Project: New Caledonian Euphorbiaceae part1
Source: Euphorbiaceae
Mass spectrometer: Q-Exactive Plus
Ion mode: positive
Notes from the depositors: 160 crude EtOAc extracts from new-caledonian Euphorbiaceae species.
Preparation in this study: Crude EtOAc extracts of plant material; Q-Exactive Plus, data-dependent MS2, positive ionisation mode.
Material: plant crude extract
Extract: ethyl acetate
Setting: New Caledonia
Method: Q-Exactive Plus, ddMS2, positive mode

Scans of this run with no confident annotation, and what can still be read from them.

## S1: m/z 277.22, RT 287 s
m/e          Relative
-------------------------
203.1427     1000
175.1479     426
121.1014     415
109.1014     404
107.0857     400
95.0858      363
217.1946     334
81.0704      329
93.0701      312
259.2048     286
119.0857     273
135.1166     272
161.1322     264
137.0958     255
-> No formula scored well. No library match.

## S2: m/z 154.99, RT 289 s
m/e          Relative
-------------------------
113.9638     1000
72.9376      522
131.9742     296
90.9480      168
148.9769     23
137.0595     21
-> Reads as inorganic or metal-containing ion.

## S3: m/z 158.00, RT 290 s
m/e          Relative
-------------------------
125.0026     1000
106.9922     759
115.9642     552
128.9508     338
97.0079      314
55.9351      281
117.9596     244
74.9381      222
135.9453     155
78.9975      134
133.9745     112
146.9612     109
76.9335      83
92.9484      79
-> Reads as inorganic or metal-containing ion.

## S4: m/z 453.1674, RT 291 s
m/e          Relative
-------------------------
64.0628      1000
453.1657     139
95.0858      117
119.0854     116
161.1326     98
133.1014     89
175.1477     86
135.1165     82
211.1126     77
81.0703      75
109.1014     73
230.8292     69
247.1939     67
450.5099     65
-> Fragments with one fitting formula: 161.1326 C12H17+, 119.0854 C9H11+, 109.1014 C8H13+, 95.0858 C7H11+, 81.0703 C6H9+. No formula scored well. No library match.

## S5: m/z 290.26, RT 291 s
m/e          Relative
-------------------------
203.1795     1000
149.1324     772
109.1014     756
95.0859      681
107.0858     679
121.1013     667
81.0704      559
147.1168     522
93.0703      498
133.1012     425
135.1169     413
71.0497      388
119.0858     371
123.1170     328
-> Fragments with one fitting formula: 149.1324 C11H17+, 119.0858 C9H11+, 109.1014 C8H13+, 107.0858 C8H11+, 95.0859 C7H11+, 93.0703 C7H9+, 81.0704 C6H9+, 71.0497 C4H7O+. No formula scored well. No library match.

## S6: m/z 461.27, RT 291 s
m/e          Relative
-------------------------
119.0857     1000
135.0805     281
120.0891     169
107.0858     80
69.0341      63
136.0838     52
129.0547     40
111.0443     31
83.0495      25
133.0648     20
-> Fragments with one fitting formula: 135.0805 C9H11O+, 119.0857 C9H11+, 107.0858 C8H11+, 69.0341 C4H5O+. No formula scored well. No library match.

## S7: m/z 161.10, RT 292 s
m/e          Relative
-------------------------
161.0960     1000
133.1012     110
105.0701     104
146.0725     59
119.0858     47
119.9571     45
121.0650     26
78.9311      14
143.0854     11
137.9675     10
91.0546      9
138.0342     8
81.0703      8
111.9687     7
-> No formula scored well. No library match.

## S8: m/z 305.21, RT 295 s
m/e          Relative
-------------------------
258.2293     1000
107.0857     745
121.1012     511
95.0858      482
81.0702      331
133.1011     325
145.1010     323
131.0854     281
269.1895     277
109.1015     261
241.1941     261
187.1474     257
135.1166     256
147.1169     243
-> Fragments with one fitting formula: 131.0854 C10H11+, 109.1015 C8H13+, 107.0857 C8H11+, 95.0858 C7H11+, 81.0702 C6H9+. No formula scored well. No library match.
